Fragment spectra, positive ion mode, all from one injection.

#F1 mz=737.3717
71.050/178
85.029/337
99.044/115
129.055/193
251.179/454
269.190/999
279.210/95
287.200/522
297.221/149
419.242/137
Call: By mass alone: 99.044 C5H7O2+, 85.029 C4H5O2+. Candidate ion formulas, none certain: C36H58NaO14+ (score 0.20, explains 91%). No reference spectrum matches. Elutes at 321 s.

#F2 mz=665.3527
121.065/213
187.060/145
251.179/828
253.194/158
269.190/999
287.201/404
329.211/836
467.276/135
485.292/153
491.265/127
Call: Peaks explained: 329.211 C21H29O3+, 121.065 C8H9O+. Best ion formula, uncertain: C35H53O12+. Confidence 0.90. Elutes at 332 s.

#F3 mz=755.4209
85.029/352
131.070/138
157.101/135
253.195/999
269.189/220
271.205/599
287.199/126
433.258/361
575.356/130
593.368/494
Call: Precursor loses C6H10O5 to 593.368. Peaks explained: 593.368 C33H53O9+, 271.205 C19H27O+, 253.195 C19H25+. [M+H]+ of C39H62O14; a weak lead is CC1C2C(CC3C4CC=C5CC(OC6OC(CO)C(O)C(O)C6O)CCC5(C)C4CCC32C)OC12CCC(C)(COC1OC(CO)C(O)C(O)C1O)O2 or something close to it. Likely class: Steroids and steroid derivatives. Confidence 0.51. Elutes at 314 s.
Possible structures for C39H62O14 [M+H]+ (probability): CC1C2C(CC3C4CC=C5CC(OC6OC(CO)C(O)C(O)C6O)CCC5(C)C4CCC32C)OC12CCC(C)(COC1OC(CO)C(O)C(O)C1O)O2 13% | none of these 87%

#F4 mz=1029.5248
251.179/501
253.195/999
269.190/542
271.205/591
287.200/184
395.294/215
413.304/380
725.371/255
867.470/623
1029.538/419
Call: Peaks explained: 271.205 C19H27O+, 253.195 C19H25+. [M+H-H2O]+ of C51H82O22; a weak lead is CC1=C(CCC(C)COC2OC(CO)C(O)C(O)C2O)OC2CC3C4CC=C5CC(OC6OC(CO)C(OC7OC(CO)C(O)C(O)C7O)C(O)C6OC6OC(C)C(O)C(O)C6O)CCC5(C)C4CCC3(C)C12 or something close to it. Confidence 0.51. Elutes at 316 s.

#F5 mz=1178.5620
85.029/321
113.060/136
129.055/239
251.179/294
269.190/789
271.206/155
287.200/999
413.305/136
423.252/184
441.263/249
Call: Best ion formula, uncertain: C56H89O26+. What was isolated is the M+1 isotope of that ion. Confidence 0.86. Elutes at 329 s.

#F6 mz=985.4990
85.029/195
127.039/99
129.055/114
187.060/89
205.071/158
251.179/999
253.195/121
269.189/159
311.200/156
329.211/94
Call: Assigned ions: 311.200 C21H27O2+, 253.195 C19H25+, 205.071 C8H13O6+, 85.029 C4H5O2+. Likely formula C49H76O20 ([M+H]+, ion C49H77O20+). Likely class: Steroids and steroid derivatives. Confidence 0.86. Elutes at 319 s.

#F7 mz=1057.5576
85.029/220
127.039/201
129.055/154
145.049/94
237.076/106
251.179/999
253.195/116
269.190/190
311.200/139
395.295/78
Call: Fragments: 311.200 C21H27O2+, 253.195 C19H25+, 237.076 C12H13O5+, 85.029 C4H5O2+. Best ion formula, uncertain: C53H85O21+. Confidence 0.76. Elutes at 329 s.

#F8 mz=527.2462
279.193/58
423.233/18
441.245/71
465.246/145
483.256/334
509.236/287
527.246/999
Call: Precursor loses H2O to 509.236, CO2 to 483.256, C3H2O3 to 441.245. Peaks explained: 509.236 C24H38NaO10+, 483.256 C23H40NaO9+. Likely formula C24H40O11 ([M+Na]+, ion C24H40NaO11+). Confidence 0.73. Elutes at 331 s.

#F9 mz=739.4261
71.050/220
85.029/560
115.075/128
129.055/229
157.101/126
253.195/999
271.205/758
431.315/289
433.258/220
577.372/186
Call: Fragments: 271.205 C19H27O+, 253.195 C19H25+, 85.029 C4H5O2+. Likely formula C39H62O13 ([M+H]+, ion C39H63O13+). Confidence 0.76. Elutes at 313 s.
Possible structures (probability): Funkioside C, CC1CCC2(OC1)OC1CC3C4CC=C5CC(OC6OC(CO)C(OC7OC(CO)C(O)C(O)C7O)C(O)C6O)CCC5(C)C4CCC3(C)C1C2C as [M+H]+ 9% | CC(CCC1(O)OC2CC3C4CC=C5CC(OC6OC(CO)C(O)C(O)C6O)CCC5(C)C4CCC3(C)C2C1C)COC1OC(CO)C(O)C(O)C1O as [M+H-H2O]+ 8% | Melongoside F, CC1CCC2(OC1)OC1CC3C4CC=C5CC(OC6OC(CO)C(O)C(O)C6OC6OC(CO)C(O)C(O)C6O)CCC5(C)C4CCC3(C)C1C2C as [M+H]+ 5% | none of these 78%

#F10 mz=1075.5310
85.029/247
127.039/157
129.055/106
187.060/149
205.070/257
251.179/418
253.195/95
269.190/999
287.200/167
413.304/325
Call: Likely formula C52H82O23 ([M+H]+, ion C52H83O23+). Confidence 0.88. Elutes at 326 s.

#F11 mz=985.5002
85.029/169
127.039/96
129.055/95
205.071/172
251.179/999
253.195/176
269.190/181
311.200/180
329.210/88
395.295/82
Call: Fragment formulas: 395.295 C27H39O2+, 329.210 C21H29O3+, 311.200 C21H27O2+, 253.195 C19H25+, 205.071 C8H13O6+, 85.029 C4H5O2+. Likely formula C49H76O20 ([M+H]+, ion C49H77O20+). Likely class: Steroids and steroid derivatives. Confidence 0.86. Elutes at 323 s.

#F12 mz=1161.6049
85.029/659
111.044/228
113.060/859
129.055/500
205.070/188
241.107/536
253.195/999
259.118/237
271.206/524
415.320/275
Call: Fragment formulas: 415.320 C27H43O3+, 271.206 C19H27O+, 253.195 C19H25+, 241.107 C12H17O5+, 113.060 C6H9O2+, 85.029 C4H5O2+. [M+H]+ of C57H92O24; a weak lead is CC1CCC2(OC1)OC1CC3C4CC=C5CC(OC6OC(CO)C(OC7OC(C)C(OC8OC(C)C(OC9OC(C)C(OC%10OC(C)C(O)C(O)C%10O)C(O)C9O)C(O)C8O)C(O)C7O)C(O)C6O)CCC5(C)C4CCC3(C)C1C2C or something close to it. Confidence 0.51. Elutes at 317 s.

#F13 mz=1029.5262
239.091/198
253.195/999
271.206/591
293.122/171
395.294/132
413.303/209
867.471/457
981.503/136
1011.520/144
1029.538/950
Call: Main product ions: 981.503 C50H77O19+, 271.206 C19H27O+, 253.195 C19H25+, 239.091 C12H15O5+. [M+H-H2O]+ of C51H82O22; a weak lead is CC1=C(CCC(C)COC2OC(CO)C(O)C(O)C2O)OC2CC3C4CC=C5CC(OC6OC(CO)C(OC7OC(CO)C(O)C(O)C7O)C(O)C6OC6OC(C)C(O)C(O)C6O)CCC5(C)C4CCC3(C)C12 or something close to it. Confidence 0.51. Elutes at 312 s.

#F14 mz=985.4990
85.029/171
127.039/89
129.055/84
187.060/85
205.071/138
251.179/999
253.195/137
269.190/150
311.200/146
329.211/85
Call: Assigned ions: 311.200 C21H27O2+, 85.029 C4H5O2+. Likely formula C49H76O20 ([M+H]+, ion C49H77O20+). Likely class: Steroids and steroid derivatives. Confidence 0.86. Elutes at 318 s.

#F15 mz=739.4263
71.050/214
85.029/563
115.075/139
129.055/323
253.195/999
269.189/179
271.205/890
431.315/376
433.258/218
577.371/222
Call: Assigned ions: 431.315 C27H43O4+, 271.205 C19H27O+, 253.195 C19H25+, 85.029 C4H5O2+. Likely formula C39H62O13 ([M+H]+, ion C39H63O13+). Confidence 0.74. Elutes at 314 s.
Possible structures (probability): Funkioside C, CC1CCC2(OC1)OC1CC3C4CC=C5CC(OC6OC(CO)C(OC7OC(CO)C(O)C(O)C7O)C(O)C6O)CCC5(C)C4CCC3(C)C1C2C as [M+H]+ 9% | CC(CCC1(O)OC2CC3C4CC=C5CC(OC6OC(CO)C(O)C(O)C6O)CCC5(C)C4CCC3(C)C2C1C)COC1OC(CO)C(O)C(O)C1O as [M+H-H2O]+ 8% | Melongoside F, CC1CCC2(OC1)OC1CC3C4CC=C5CC(OC6OC(CO)C(O)C(O)C6OC6OC(CO)C(O)C(O)C6O)CCC5(C)C4CCC3(C)C1C2C as [M+H]+ 5% | none of these 78%

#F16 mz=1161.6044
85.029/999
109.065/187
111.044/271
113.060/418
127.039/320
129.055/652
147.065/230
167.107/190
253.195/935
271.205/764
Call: Peaks explained: 253.195 C19H25+, 85.029 C4H5O2+. [M+H]+ of C57H92O24; a weak lead is CC1CCC2(OC1)OC1CC3C4CC=C5CC(OC6OC(CO)C(OC7OC(C)C(OC8OC(C)C(OC9OC(C)C(OC%10OC(C)C(O)C(O)C%10O)C(O)C9O)C(O)C8O)C(O)C7O)C(O)C6O)CCC5(C)C4CCC3(C)C1C2C or something close to it. Confidence 0.51. Elutes at 319 s.

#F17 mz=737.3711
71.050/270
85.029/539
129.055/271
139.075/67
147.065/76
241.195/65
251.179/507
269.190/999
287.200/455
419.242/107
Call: By mass alone: 85.029 C4H5O2+. Candidate ion formulas, none certain: C36H58NaO14+ (score 0.33, explains 84%); C42H57O9S+ (score 0.11, explains 81%). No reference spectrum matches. Elutes at 324 s.

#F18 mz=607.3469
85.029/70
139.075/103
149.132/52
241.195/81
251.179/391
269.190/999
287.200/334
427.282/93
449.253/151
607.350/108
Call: Assigned ions: 449.253 C25H37O7+, 241.195 C18H25+, 139.075 C8H11O2+. Likely formula C33H50O10 ([M+H]+, ion C33H51O10+). Confidence 0.85. Elutes at 323 s.

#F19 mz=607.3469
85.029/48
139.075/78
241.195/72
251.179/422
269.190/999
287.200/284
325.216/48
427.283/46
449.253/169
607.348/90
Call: Fragment formulas: 449.253 C25H37O7+, 139.075 C8H11O2+. Likely formula C33H50O10 ([M+H]+, ion C33H51O10+). Likely class: Steroids and steroid derivatives. Confidence 0.85. Elutes at 326 s.

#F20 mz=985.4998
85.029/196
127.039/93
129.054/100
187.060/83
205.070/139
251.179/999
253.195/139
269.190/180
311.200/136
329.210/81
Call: Fragments: 311.200 C21H27O2+, 253.195 C19H25+, 205.070 C8H13O6+, 85.029 C4H5O2+. Likely formula C49H76O20 ([M+H]+, ion C49H77O20+). Confidence 0.86. Elutes at 312 s.

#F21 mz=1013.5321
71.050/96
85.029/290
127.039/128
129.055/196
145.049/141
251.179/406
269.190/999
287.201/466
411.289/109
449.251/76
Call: Peaks explained: 411.289 C27H39O3+, 85.029 C4H5O2+, 71.050 C4H7O+. [M+H-H2O]+ of C51H82O21; a weak lead is CC1CCC2(OC1)OC1CC3C4CC=C5CC(OC6OC(CO)C(OC7OC(CO)C(O)C(O)C7OC7OC(C)C(O)C(O)C7O)C(O)C6OC6OC(C)C(O)C(O)C6O)CCC5(C)C4CCC3(C)C1C2C or something close to it. Confidence 0.50. Elutes at 315 s.

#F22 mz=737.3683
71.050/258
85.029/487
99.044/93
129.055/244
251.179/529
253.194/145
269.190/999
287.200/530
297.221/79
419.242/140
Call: By mass alone: 99.044 C5H7O2+, 85.029 C4H5O2+. Candidate ion formulas, none certain: C45H53O9+ (score 0.34, explains 87%). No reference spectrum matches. Elutes at 322 s.

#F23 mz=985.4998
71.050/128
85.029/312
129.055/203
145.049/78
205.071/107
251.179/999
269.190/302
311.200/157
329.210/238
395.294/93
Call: Fragments: 329.210 C21H29O3+, 311.200 C21H27O2+, 85.029 C4H5O2+. Likely formula C49H76O20 ([M+H]+, ion C49H77O20+). Likely class: Steroids and steroid derivatives. Confidence 0.85. Elutes at 315 s.

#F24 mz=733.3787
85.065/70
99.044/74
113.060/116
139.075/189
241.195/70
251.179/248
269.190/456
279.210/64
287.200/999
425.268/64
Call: Main product ions: 139.075 C8H11O2+, 113.060 C6H9O2+, 99.044 C5H7O2+. Best ion formula, uncertain: C39H57O13+. Confidence 0.54. Elutes at 321 s.

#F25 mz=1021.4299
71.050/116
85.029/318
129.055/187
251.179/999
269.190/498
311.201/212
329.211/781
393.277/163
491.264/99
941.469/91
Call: By mass alone: 85.029 C4H5O2+. Formula: undetermined. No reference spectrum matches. Elutes at 316 s.

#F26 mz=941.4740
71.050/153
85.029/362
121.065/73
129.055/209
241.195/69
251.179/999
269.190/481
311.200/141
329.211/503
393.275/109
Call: Peaks explained: 329.211 C21H29O3+, 311.200 C21H27O2+, 85.029 C4H5O2+, 71.050 C4H7O+. Best ion formula, uncertain: C47H73O19+. Confidence 0.82. Elutes at 316 s.

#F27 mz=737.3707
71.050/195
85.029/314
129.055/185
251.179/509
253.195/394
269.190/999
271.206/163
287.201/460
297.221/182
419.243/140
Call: Best ion formula, uncertain: C38H57O14+. This ion alone may not settle the call. Confidence 0.50. Elutes at 331 s.

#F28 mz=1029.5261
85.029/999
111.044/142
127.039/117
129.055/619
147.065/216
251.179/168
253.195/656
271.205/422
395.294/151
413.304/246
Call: Fragments: 253.195 C19H25+, 85.029 C4H5O2+. [M+H-H2O]+ of C51H82O22; a weak lead is CC1COC2(CC1O)OC1CC3C4CC=C5CC(OC6OC(CO)C(OC7OC(C)C(OC8OC(CO)C(O)C(O)C8O)C(O)C7O)C(O)C6OC6OC(C)C(O)C(O)C6O)CCC5(C)C4CCC3(C)C1C2C or something close to it. Confidence 0.51. Elutes at 333 s.

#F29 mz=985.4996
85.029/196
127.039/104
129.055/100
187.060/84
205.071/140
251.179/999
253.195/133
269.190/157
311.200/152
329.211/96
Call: Peaks explained: 311.200 C21H27O2+, 205.071 C8H13O6+, 85.029 C4H5O2+. Likely formula C49H76O20 ([M+H]+, ion C49H77O20+). Confidence 0.86. Elutes at 317 s.

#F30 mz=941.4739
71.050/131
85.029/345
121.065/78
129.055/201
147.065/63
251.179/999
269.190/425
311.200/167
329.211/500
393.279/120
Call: Assigned ions: 393.279 C27H37O2+, 329.211 C21H29O3+, 311.200 C21H27O2+, 121.065 C8H9O+, 85.029 C4H5O2+, 71.050 C4H7O+. Best ion formula, uncertain: C47H73O19+. Confidence 0.82. Elutes at 315 s.

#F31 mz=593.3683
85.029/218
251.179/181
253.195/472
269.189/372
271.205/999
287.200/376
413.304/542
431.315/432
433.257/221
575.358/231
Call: Precursor loses H2O to 575.358, C6H10O5 to 431.315. Fragments: 575.358 C33H51O8+, 431.315 C27H43O4+, 413.304 C27H41O3+, 271.205 C19H27O+, 253.195 C19H25+, 85.029 C4H5O2+. Likely formula C33H52O9 ([M+H]+, ion C33H53O9+). Confidence 0.91. Elutes at 327 s.
Possible structures for C33H52O9 [M+H]+ (probability): nuatigenin 3-glucopyranoside, CC1C2C(CC3C4CC=C5CC(OC6OC(CO)C(O)C(O)C6O)CCC5(C)C4CCC32C)OC12CCC(C)(CO)O2 7% | CC1C2C(CC3C4CC=C5CC(O)CCC5(C)C4CCC32C)OC12CCC(C)(COC1OC(CO)C(O)C(O)C1O)O2 3% | none of these 90%

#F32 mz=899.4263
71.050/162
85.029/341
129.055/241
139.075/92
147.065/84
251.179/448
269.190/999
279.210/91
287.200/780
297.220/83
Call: Main product ions: 85.029 C4H5O2+, 71.050 C4H7O+. Best ion formula, uncertain: C44H67O19+. Confidence 0.82. Elutes at 333 s.

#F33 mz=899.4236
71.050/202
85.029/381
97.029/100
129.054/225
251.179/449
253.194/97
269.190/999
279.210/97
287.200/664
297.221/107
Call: Fragment formulas: 297.221 C21H29O+, 85.029 C4H5O2+, 71.050 C4H7O+. Best ion formula, uncertain: C44H67O19+. Confidence 0.82. Elutes at 316 s.

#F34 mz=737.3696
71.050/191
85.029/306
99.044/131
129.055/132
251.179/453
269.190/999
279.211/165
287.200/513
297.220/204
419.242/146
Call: By mass alone: 99.044 C5H7O2+, 85.029 C4H5O2+. Formula: undetermined. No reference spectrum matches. Elutes at 330 s.

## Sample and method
Organism or sample type: Arisaema triphyllum
MS platform: Orbitrap Fusion
Study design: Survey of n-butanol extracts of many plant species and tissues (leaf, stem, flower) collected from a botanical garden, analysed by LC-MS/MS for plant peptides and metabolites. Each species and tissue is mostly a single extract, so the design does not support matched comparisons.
Setting: botanical garden, adult live plants
Material: flower
Project: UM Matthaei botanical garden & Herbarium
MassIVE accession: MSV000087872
